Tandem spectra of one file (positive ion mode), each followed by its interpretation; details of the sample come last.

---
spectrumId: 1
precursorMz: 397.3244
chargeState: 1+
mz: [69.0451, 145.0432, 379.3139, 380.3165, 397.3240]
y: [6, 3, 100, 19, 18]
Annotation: Mass differences fit H2O to 379.3139. Tentative formulas, best first: C23H45N2OS+ 0.37. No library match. RT = 2.4 min

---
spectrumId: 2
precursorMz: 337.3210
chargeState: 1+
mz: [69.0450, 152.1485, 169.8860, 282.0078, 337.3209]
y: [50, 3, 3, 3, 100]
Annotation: C21H41N2O+; most likely C21H40N2O as [M+H]+. No structure assigned. RT = 2.4 min.
Candidates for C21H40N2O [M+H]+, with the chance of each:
- 1-imidazol-1-yloctadecan-1-ol, CCCCCCCCCCCCCCCCCC(O)n1ccnc1: 0.20
- other: 0.80
Peak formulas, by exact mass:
- 69.0450 = C3H5N2+
- 337.3209 = C21H41N2O+ precursor

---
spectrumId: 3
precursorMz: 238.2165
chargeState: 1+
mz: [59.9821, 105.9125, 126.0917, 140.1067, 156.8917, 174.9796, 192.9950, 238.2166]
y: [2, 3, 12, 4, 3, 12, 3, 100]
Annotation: Ion formula probably C15H28NO+. RT = 2.4 min

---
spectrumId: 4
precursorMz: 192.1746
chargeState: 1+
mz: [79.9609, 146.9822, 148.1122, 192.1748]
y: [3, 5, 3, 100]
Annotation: Ion formula probably C13H22N+. RT = 3.6 min

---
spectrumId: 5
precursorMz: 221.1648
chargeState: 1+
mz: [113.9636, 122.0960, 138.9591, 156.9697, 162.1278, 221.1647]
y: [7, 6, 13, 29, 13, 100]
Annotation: No confident formula. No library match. RT = 4.0 min

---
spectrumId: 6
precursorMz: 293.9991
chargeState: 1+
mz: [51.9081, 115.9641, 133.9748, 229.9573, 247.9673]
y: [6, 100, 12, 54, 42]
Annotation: Likely inorganic or metal-containing ion. RT = 5.5 min

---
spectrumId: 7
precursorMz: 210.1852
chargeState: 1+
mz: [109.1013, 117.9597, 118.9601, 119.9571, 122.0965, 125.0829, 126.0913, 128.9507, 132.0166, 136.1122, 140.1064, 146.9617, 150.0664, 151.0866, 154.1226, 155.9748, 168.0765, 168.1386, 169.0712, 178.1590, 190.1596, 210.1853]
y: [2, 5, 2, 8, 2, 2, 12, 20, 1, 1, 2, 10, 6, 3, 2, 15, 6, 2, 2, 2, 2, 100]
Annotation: Ion formula probably C13H24NO+. RT = 5.8 min

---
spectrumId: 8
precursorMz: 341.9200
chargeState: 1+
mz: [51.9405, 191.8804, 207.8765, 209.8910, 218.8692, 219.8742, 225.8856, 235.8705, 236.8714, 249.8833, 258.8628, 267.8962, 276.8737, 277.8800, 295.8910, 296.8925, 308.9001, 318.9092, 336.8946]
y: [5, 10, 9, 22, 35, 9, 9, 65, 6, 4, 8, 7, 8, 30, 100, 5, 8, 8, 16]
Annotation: Likely inorganic or metal-containing ion. RT = 5.8 min

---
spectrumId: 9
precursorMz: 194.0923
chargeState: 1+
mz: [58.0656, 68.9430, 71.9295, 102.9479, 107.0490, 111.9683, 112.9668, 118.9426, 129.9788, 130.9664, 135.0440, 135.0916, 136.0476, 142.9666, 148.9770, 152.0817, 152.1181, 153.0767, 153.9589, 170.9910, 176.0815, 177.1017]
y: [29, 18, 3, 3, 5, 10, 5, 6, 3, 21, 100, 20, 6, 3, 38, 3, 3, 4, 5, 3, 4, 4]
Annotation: Ion formula probably C9H12N3O2+. RT = 5.8 min.
Peak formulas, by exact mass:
- 58.0656 = C3H8N+
- 107.0490 = C7H7O+ loss of C2H5N3O
- 135.0440 = C8H7O2+ loss of CH5N3
- 135.0916 = C8H11N2+ loss of CHNO2

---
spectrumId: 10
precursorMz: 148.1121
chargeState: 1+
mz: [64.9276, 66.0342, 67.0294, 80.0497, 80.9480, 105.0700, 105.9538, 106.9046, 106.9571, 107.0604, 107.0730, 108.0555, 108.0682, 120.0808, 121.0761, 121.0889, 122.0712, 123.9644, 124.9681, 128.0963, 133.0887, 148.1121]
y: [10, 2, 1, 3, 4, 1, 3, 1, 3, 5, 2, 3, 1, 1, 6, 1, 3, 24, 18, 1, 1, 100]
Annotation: Ion formula probably C10H14N+. May be an in-source fragment. RT = 5.8 min

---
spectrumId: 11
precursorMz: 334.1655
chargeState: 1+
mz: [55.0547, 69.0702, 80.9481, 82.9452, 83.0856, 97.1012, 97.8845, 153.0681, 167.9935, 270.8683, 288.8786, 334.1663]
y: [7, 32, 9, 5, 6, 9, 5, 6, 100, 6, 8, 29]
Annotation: C19H28NS2+; most likely C19H27NS2 as [M+H]+. No structure assigned. RT = 5.9 min.
Peak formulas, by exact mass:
- 55.0547 = C4H7+
- 69.0702 = C5H9+
- 83.0856 = C6H11+
- 97.1012 = C7H13+
- 167.9935 = C7H6NS2+
- 334.1663 = C19H28NS2+ precursor

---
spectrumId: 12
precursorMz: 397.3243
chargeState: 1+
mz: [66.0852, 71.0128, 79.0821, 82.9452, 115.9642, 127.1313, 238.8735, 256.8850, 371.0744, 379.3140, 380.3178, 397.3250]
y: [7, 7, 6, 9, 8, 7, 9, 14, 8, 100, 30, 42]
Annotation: Mass differences fit H2O to 379.3140. No confident formula. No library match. RT = 5.9 min

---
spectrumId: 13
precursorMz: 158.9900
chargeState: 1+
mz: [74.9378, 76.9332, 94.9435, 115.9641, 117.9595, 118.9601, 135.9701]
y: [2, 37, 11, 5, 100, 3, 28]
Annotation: Likely inorganic or metal-containing ion. RT = 6.0 min

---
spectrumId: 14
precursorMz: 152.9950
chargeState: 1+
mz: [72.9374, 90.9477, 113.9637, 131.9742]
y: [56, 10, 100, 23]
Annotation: Likely inorganic or metal-containing ion. RT = 6.0 min

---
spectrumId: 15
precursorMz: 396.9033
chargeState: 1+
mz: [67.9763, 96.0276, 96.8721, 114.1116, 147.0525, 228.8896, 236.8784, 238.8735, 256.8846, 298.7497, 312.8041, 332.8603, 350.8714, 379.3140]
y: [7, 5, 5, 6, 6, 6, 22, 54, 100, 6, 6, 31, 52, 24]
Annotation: Likely inorganic or metal-containing ion. RT = 6.0 min

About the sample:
MS platform: Q Exactive
Study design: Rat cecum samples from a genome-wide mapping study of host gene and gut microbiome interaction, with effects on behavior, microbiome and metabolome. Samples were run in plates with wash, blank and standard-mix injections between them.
Run type: blank
Method: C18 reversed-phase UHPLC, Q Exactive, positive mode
Dataset: SEED - Rat Cecum
